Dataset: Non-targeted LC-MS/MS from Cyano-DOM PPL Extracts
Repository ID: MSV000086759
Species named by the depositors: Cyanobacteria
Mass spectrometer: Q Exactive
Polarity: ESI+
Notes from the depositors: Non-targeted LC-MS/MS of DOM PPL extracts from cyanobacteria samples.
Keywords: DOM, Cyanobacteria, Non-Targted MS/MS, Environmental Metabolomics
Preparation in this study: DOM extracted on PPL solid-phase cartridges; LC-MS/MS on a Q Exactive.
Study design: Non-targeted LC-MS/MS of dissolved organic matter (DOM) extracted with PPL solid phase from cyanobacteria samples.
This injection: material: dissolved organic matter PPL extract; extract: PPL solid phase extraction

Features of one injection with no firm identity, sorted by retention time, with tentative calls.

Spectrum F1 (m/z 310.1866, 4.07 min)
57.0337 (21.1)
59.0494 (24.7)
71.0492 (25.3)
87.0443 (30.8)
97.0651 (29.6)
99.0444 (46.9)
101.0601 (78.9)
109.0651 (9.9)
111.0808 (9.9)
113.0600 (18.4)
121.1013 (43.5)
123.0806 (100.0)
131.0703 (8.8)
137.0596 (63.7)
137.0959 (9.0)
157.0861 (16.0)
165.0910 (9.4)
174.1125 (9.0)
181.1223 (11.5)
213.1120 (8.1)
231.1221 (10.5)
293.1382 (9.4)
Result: C13H28NO7+; most likely C13H24O7 as [M+NH4]+. No structure assigned. Estimated probability 0.87.
Peak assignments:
- 57.0337 = C3H5O+
- 59.0494 = C3H7O+
- 71.0492 = C4H7O+
- 87.0443 = C4H7O2+
- 97.0651 = C6H9O+
- 99.0444 = C5H7O2+
- 101.0601 = C5H9O2+
- 109.0651 = C7H9O+
- 111.0808 = C7H11O+
- 113.0600 = C6H9O2+
- 121.1013 = C9H13+
- 123.0806 = C8H11O+
- 131.0703 = C6H11O3+
- 137.0596 = C8H9O2+
- 137.0959 = C9H13O+
- 157.0861 = C8H13O3+
- 165.0910 = C10H13O2+
- 174.1125 = C8H16NO3+
- 181.1223 = C11H17O2+
- 213.1120 = C11H17O4+ loss of C2H11NO3
- 231.1221 = C11H19O5+ loss of C2H9NO2

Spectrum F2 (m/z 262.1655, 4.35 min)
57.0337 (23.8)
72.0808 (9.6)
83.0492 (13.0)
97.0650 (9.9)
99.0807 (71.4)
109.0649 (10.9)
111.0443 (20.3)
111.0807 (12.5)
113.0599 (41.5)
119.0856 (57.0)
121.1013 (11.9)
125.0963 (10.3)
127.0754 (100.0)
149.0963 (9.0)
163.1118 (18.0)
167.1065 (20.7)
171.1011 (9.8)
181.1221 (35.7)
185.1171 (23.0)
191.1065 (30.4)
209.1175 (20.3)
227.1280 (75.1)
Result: Ion formula C12H24NO5+; adduct and structure open. A better scan would help confirm this. Estimated probability 0.97.
Peak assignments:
- 57.0337 = C3H5O+
- 83.0492 = C5H7O+
- 97.0650 = C6H9O+
- 99.0807 = C6H11O+
- 109.0649 = C7H9O+
- 111.0443 = C6H7O2+
- 111.0807 = C7H11O+
- 113.0599 = C6H9O2+
- 119.0856 = C9H11+
- 121.1013 = C9H13+
- 125.0963 = C8H13O+
- 127.0754 = C7H11O2+
- 149.0963 = C10H13O+
- 163.1118 = C11H15O+ loss of CH9NO4
- 167.1065 = C10H15O2+ loss of C2H9NO3
- 171.1011 = C9H15O3+ loss of C3H9NO2
- 181.1221 = C11H17O2+ loss of CH7NO3
- 185.1171 = C10H17O3+ loss of C2H7NO2
- 191.1065 = C12H15O2+ loss of H9NO3
- 209.1175 = C12H17O3+ loss of 2 H2O + NH3
- 227.1280 = C12H19O4+ loss of H2O + NH3

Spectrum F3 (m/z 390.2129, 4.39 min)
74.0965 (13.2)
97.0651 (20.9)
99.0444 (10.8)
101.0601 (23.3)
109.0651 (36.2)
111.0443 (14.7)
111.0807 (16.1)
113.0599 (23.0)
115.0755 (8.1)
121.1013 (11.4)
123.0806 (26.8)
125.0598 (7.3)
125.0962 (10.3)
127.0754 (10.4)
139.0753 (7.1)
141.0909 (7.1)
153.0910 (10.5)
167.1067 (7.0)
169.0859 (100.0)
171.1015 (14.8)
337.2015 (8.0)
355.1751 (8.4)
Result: C18H32NO8+; most likely C18H28O8 as [M+NH4]+. No structure assigned. Estimated probability 0.89.
Peak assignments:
- 97.0651 = C6H9O+
- 99.0444 = C5H7O2+
- 101.0601 = C5H9O2+
- 109.0651 = C7H9O+
- 111.0443 = C6H7O2+
- 111.0807 = C7H11O+
- 113.0599 = C6H9O2+
- 115.0755 = C6H11O2+
- 121.1013 = C9H13+
- 123.0806 = C8H11O+
- 125.0598 = C7H9O2+
- 125.0962 = C8H13O+
- 127.0754 = C7H11O2+
- 139.0753 = C8H11O2+
- 141.0909 = C8H13O2+
- 153.0910 = C9H13O2+
- 167.1067 = C10H15O2+
- 169.0859 = C9H13O3+
- 171.1015 = C9H15O3+
- 355.1751 = C18H27O7+ loss of H2O + NH3

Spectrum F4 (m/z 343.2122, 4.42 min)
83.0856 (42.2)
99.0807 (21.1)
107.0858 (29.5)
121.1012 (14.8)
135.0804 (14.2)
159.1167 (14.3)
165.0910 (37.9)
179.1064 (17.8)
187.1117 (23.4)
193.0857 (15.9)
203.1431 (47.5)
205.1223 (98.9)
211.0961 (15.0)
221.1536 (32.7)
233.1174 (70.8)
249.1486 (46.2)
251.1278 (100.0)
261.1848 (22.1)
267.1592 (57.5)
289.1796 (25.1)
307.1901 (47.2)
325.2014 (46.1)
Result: Ion formula probably C18H31O6+. Estimated probability 0.81.
Peak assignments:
- 83.0856 = C6H11+
- 99.0807 = C6H11O+
- 107.0858 = C8H11+
- 121.1012 = C9H13+
- 135.0804 = C9H11O+
- 159.1167 = C12H15+
- 165.0910 = C10H13O2+
- 179.1064 = C11H15O2+
- 187.1117 = C13H15O+
- 211.0961 = C11H15O4+
- 221.1536 = C14H21O2+
- 249.1486 = C15H21O3+ loss of C3H10O3
- 261.1848 = C17H25O2+ loss of CH6O4
- 267.1592 = C15H23O4+ loss of C3H8O2
- 289.1796 = C18H25O3+ loss of 3 H2O
- 307.1901 = C18H27O4+ loss of 2 H2O
- 325.2014 = C18H29O5+ loss of H2O

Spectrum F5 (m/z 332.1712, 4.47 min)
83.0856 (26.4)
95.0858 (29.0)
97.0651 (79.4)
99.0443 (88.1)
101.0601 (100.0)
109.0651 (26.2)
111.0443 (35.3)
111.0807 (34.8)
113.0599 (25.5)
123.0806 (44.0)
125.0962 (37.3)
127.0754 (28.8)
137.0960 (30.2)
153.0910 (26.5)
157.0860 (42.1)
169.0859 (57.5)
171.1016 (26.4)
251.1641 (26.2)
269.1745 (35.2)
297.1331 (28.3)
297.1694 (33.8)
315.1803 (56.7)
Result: C15H26NO7+; most likely C15H22O7 as [M+NH4]+. No structure assigned. Estimated probability 0.88.
Peak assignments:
- 83.0856 = C6H11+
- 95.0858 = C7H11+
- 97.0651 = C6H9O+
- 99.0443 = C5H7O2+
- 101.0601 = C5H9O2+
- 109.0651 = C7H9O+
- 111.0443 = C6H7O2+
- 111.0807 = C7H11O+
- 113.0599 = C6H9O2+
- 123.0806 = C8H11O+
- 125.0962 = C8H13O+
- 127.0754 = C7H11O2+
- 137.0960 = C9H13O+
- 153.0910 = C9H13O2+
- 157.0860 = C8H13O3+
- 169.0859 = C9H13O3+
- 171.1016 = C9H15O3+
- 297.1331 = C15H21O6+ loss of H2O + NH3

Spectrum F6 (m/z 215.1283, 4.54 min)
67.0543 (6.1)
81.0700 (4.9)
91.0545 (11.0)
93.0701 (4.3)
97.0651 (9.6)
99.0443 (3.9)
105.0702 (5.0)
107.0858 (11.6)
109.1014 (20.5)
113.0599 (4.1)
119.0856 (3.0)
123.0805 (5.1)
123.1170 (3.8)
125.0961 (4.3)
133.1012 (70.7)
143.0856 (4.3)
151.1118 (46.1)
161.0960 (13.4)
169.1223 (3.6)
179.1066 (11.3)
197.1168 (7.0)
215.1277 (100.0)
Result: Tentatively the lipid FA 11:2;O2 (C11H18O4, [M+H]+). Estimated probability 0.60.
Peak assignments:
- 67.0543 = C5H7+
- 81.0700 = C6H9+
- 91.0545 = C7H7+
- 93.0701 = C7H9+
- 97.0651 = C6H9O+
- 99.0443 = C5H7O2+
- 105.0702 = C8H9+
- 107.0858 = C8H11+
- 109.1014 = C8H13+
- 113.0599 = C6H9O2+
- 119.0856 = C9H11+ loss of C2H8O4
- 123.0805 = C8H11O+ loss of C3H8O3
- 123.1170 = C9H15+ loss of C2H4O4
- 125.0961 = C8H13O+ loss of C3H6O3
- 133.1012 = C10H13+ loss of CH6O4
- 143.0856 = C11H11+ loss of H8O4
- 151.1118 = C10H15O+ loss of CH2O2 + H2O
- 161.0960 = C11H13O+ loss of 3 H2O
- 169.1223 = C10H17O2+ loss of CH2O2
- 179.1066 = C11H15O2+ loss of 2 H2O
- 197.1168 = C11H17O3+ loss of H2O
- 215.1277 = precursor

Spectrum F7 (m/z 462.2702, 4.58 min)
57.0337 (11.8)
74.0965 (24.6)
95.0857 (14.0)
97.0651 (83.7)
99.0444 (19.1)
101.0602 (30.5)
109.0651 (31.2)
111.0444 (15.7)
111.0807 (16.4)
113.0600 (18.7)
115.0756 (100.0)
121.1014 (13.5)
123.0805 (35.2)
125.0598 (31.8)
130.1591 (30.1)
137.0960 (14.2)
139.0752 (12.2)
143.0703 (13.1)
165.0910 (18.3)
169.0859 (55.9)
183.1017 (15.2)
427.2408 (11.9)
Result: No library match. Candidate ion formulas, none certain: C22H40NO9+, score 0.76. Assuming C22H40NO9+: fragment formulas: 183.1017 C10H15O3+, 169.0859 C9H13O3+, 165.0910 C10H13O2+, 143.0703 C7H11O3+, 139.0752 C8H11O2+, 137.0960 C9H13O+, 125.0598 C7H9O2+, 123.0805 C8H11O+, 121.1014 C9H13+, 115.0756 C6H11O2+, 113.0600 C6H9O2+, 111.0807 C7H11O+, 111.0444 C6H7O2+, 109.0651 C7H9O+, 101.0602 C5H9O2+, 99.0444 C5H7O2+, 97.0651 C6H9O+, 95.0857 C7H11+, 57.0337 C3H5O+.

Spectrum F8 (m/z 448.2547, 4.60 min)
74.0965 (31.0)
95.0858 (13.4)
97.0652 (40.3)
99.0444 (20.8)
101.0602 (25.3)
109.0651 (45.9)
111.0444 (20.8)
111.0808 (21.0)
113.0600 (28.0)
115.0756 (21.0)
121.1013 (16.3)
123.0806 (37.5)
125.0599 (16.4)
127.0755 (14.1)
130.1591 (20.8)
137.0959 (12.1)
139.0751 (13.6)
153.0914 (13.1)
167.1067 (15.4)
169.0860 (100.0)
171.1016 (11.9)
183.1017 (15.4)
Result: Ion formula probably C19H39NNaO9+. This ion alone may not settle the call. Estimated probability 0.70.
Peak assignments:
- 74.0965 = C4H12N+
- 95.0858 = C7H11+
- 97.0652 = C6H9O+
- 99.0444 = C5H7O2+
- 101.0602 = C5H9O2+
- 109.0651 = C7H9O+
- 111.0444 = C6H7O2+
- 111.0808 = C7H11O+
- 113.0600 = C6H9O2+
- 115.0756 = C6H11O2+
- 121.1013 = C9H13+
- 123.0806 = C8H11O+
- 125.0599 = C7H9O2+
- 127.0755 = C7H11O2+
- 130.1591 = C8H20N+
- 137.0959 = C9H13O+
- 139.0751 = C8H11O2+
- 153.0914 = C9H13O2+
- 167.1067 = C10H15O2+
- 169.0860 = C9H13O3+
- 171.1016 = C9H15O3+
- 183.1017 = C10H15O3+

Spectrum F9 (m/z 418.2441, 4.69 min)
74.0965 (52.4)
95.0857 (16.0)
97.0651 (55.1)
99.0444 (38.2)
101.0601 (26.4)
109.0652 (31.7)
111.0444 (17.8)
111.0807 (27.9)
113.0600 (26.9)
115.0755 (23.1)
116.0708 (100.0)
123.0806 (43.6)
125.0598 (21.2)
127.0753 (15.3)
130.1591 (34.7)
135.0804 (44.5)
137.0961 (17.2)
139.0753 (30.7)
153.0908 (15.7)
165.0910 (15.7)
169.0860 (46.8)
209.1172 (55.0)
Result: Ion formula probably C20H36NO8+. Estimated probability 0.79.
Peak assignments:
- 74.0965 = C4H12N+
- 95.0857 = C7H11+
- 97.0651 = C6H9O+
- 99.0444 = C5H7O2+
- 101.0601 = C5H9O2+
- 109.0652 = C7H9O+
- 111.0444 = C6H7O2+
- 111.0807 = C7H11O+
- 113.0600 = C6H9O2+
- 115.0755 = C6H11O2+
- 116.0708 = C5H10NO2+
- 123.0806 = C8H11O+
- 125.0598 = C7H9O2+
- 127.0753 = C7H11O2+
- 130.1591 = C8H20N+
- 135.0804 = C9H11O+
- 137.0961 = C9H13O+
- 139.0753 = C8H11O2+
- 153.0908 = C9H13O2+
- 165.0910 = C10H13O2+
- 169.0860 = C9H13O3+
- 209.1172 = C12H17O3+

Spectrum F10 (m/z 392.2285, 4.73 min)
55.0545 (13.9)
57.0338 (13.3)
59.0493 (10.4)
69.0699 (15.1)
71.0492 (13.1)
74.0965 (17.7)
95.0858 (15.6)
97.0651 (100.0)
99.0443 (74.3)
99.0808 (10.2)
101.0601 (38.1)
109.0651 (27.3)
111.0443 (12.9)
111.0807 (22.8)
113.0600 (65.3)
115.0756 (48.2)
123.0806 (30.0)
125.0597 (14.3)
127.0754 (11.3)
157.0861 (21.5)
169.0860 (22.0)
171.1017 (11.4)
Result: Ion formula probably C18H34NO8+. Estimated probability 0.64.
Peak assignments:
- 55.0545 = C4H7+
- 57.0338 = C3H5O+
- 59.0493 = C3H7O+
- 69.0699 = C5H9+
- 71.0492 = C4H7O+
- 95.0858 = C7H11+
- 97.0651 = C6H9O+
- 99.0443 = C5H7O2+
- 99.0808 = C6H11O+
- 101.0601 = C5H9O2+
- 109.0651 = C7H9O+
- 111.0443 = C6H7O2+
- 111.0807 = C7H11O+
- 113.0600 = C6H9O2+
- 115.0756 = C6H11O2+
- 123.0806 = C8H11O+
- 125.0597 = C7H9O2+
- 127.0754 = C7H11O2+
- 157.0861 = C8H13O3+
- 169.0860 = C9H13O3+
- 171.1017 = C9H15O3+

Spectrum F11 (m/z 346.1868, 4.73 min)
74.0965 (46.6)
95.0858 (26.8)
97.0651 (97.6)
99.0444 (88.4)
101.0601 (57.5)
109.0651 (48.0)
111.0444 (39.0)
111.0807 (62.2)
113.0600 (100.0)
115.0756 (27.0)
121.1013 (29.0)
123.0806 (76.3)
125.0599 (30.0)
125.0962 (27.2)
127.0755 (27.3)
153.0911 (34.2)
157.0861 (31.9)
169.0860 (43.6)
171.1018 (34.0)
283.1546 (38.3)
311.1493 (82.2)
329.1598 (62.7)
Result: Ion formula C16H28NO7+; adduct and structure open. A better scan would help confirm this. Estimated probability 0.96.
Peak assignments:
- 95.0858 = C7H11+
- 97.0651 = C6H9O+
- 99.0444 = C5H7O2+
- 101.0601 = C5H9O2+
- 109.0651 = C7H9O+
- 111.0444 = C6H7O2+
- 111.0807 = C7H11O+
- 113.0600 = C6H9O2+
- 115.0756 = C6H11O2+
- 121.1013 = C9H13+
- 123.0806 = C8H11O+
- 125.0599 = C7H9O2+
- 125.0962 = C8H13O+
- 127.0755 = C7H11O2+
- 153.0911 = C9H13O2+
- 157.0861 = C8H13O3+
- 169.0860 = C9H13O3+
- 171.1018 = C9H15O3+
- 283.1546 = C15H23O5+ loss of CH5NO2
- 311.1493 = C16H23O6+ loss of H2O + NH3
- 329.1598 = C16H25O7+ loss of NH3

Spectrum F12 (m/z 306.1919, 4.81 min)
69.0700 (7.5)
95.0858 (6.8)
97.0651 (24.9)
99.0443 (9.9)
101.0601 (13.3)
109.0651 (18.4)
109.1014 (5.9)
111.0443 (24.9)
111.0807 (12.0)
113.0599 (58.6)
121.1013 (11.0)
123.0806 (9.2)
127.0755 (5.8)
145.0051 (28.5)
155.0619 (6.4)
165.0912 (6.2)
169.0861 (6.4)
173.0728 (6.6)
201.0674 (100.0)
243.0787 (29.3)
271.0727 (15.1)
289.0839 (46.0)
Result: C14H28NO6+; most likely C14H24O6 as [M+NH4]+. No structure assigned. Much of the strong signal is not assigned to this ion.

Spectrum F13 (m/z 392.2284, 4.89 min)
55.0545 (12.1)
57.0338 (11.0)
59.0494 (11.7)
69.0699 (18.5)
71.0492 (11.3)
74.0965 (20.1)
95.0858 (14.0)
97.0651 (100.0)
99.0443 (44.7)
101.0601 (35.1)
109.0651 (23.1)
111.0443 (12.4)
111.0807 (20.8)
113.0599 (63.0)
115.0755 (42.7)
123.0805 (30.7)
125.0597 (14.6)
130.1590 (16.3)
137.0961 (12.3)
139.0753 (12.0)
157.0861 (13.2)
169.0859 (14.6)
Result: Ion formula probably C18H34NO8+. Estimated probability 0.64.
Peak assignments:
- 55.0545 = C4H7+
- 57.0338 = C3H5O+
- 59.0494 = C3H7O+
- 69.0699 = C5H9+
- 71.0492 = C4H7O+
- 95.0858 = C7H11+
- 97.0651 = C6H9O+
- 99.0443 = C5H7O2+
- 101.0601 = C5H9O2+
- 109.0651 = C7H9O+
- 111.0443 = C6H7O2+
- 111.0807 = C7H11O+
- 113.0599 = C6H9O2+
- 115.0755 = C6H11O2+
- 123.0805 = C8H11O+
- 125.0597 = C7H9O2+
- 137.0961 = C9H13O+
- 139.0753 = C8H11O2+
- 157.0861 = C8H13O3+
- 169.0859 = C9H13O3+

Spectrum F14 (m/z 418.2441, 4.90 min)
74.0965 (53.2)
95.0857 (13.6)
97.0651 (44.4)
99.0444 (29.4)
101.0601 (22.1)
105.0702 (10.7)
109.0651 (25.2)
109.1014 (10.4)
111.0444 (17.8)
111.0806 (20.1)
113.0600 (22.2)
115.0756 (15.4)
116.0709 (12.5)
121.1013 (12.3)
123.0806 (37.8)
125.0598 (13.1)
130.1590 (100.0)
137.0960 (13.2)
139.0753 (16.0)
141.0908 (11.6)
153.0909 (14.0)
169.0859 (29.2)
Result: Ion formula probably C20H36NO8+. Estimated probability 0.80.
Peak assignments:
- 95.0857 = C7H11+
- 97.0651 = C6H9O+
- 99.0444 = C5H7O2+
- 101.0601 = C5H9O2+
- 105.0702 = C8H9+
- 109.0651 = C7H9O+
- 109.1014 = C8H13+
- 111.0444 = C6H7O2+
- 111.0806 = C7H11O+
- 113.0600 = C6H9O2+
- 115.0756 = C6H11O2+
- 121.1013 = C9H13+
- 123.0806 = C8H11O+
- 125.0598 = C7H9O2+
- 137.0960 = C9H13O+
- 139.0753 = C8H11O2+
- 141.0908 = C8H13O2+
- 153.0909 = C9H13O2+
- 169.0859 = C9H13O3+

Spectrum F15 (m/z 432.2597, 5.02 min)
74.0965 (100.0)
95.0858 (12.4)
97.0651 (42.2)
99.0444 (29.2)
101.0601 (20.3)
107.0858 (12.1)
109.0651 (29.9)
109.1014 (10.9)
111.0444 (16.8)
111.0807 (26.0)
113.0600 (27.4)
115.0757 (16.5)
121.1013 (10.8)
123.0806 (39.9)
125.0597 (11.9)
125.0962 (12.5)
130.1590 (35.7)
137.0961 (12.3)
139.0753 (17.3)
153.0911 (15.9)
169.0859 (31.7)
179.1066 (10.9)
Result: Ion formula probably C21H38NO8+. Estimated probability 0.89.
Peak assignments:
- 95.0858 = C7H11+
- 97.0651 = C6H9O+
- 99.0444 = C5H7O2+
- 101.0601 = C5H9O2+
- 107.0858 = C8H11+
- 109.0651 = C7H9O+
- 109.1014 = C8H13+
- 111.0444 = C6H7O2+
- 111.0807 = C7H11O+
- 113.0600 = C6H9O2+
- 115.0757 = C6H11O2+
- 121.1013 = C9H13+
- 123.0806 = C8H11O+
- 125.0597 = C7H9O2+
- 125.0962 = C8H13O+
- 137.0961 = C9H13O+
- 139.0753 = C8H11O2+
- 153.0911 = C9H13O2+
- 169.0859 = C9H13O3+
- 179.1066 = C11H15O2+
